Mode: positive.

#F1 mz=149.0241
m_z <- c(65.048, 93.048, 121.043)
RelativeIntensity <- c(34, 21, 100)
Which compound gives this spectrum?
Ion formula probably C8H5O3+. This scan alone may not settle the call. Elutes at 153 s.

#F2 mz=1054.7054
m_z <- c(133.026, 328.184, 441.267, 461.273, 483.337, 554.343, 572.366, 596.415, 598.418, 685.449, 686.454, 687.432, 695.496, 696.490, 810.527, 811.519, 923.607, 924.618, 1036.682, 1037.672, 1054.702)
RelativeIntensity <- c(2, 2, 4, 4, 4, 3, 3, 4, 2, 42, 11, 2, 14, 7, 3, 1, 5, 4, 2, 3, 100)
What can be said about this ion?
Tentatively CC(C)CCCCCCCCCC(O)CC(=O)NC(CCC(=O)O)C(=O)NC(CC(C)C)C(=O)NC(CC(C)C)C(=O)NC(C(=O)NC(CC(=O)O)C(=O)NC(CC(C)C)C(=O)NC(CC(C)C)C(=O)O)C(C)C or a related isomer (C53H95N7O14, [M+H]+). This scan alone may not settle the call. (p = 0.52). Elutes at 156 s.
Possible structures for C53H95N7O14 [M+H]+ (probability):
  16% Gageostatin B, CCC(C)CC(C)CCCCCC(O)CC(=O)NC(CCC(=O)O)C(=O)NC(CC(C)C)C(=O)NC(CC(C)C)C(=O)NC(C(=O)NC(CC(=O)O)C(=O)NC(CC(C)C)C(=O)NC(CC(C)C)C(=O)O)C(C)C
  9% CCC(C)CCCCCCCCC(O)CC(=O)NC(CCC(=O)O)C(=O)NC(CC(C)C)C(=O)NC(CC(C)C)C(=O)NC(C(=O)NC(CC(=O)O)C(=O)NC(CC(C)C)C(=O)NC(CC(C)C)C(=O)O)C(C)C
  3% CC(C)CCCCCCCCCC(O)CC(=O)NC(CCC(=O)O)C(=O)NC(CC(C)C)C(=O)NC(CC(C)C)C(=O)NC(C(=O)NC(CC(=O)O)C(=O)NC(CC(C)C)C(=O)NC(CC(C)C)C(=O)O)C(C)C
  72% other
Peaks:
  1054.702 precursor
  1037.672 C53H93N6O14+ loss of NH3

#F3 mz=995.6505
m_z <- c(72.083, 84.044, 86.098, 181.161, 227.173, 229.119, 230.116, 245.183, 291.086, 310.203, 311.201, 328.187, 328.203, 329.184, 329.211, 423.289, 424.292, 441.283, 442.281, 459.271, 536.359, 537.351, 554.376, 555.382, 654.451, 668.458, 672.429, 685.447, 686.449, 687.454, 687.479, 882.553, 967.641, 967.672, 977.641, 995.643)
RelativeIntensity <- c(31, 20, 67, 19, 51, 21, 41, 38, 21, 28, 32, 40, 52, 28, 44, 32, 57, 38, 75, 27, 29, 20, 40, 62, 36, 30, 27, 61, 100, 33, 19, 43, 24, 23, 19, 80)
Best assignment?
Ion formula probably C50H88N7O13+. What was isolated is the M+1 isotope of that ion. (p = 0.70). Elutes at 159 s.

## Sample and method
Species: Antarctic bacteria
Mass spectrometer: Agilent QTOF
This injection: treatment: untreated control; medium: M1
Project: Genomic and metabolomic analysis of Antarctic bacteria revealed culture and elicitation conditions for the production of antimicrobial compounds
Tags: Metabolome, Antarctic, Bacteria
Accession: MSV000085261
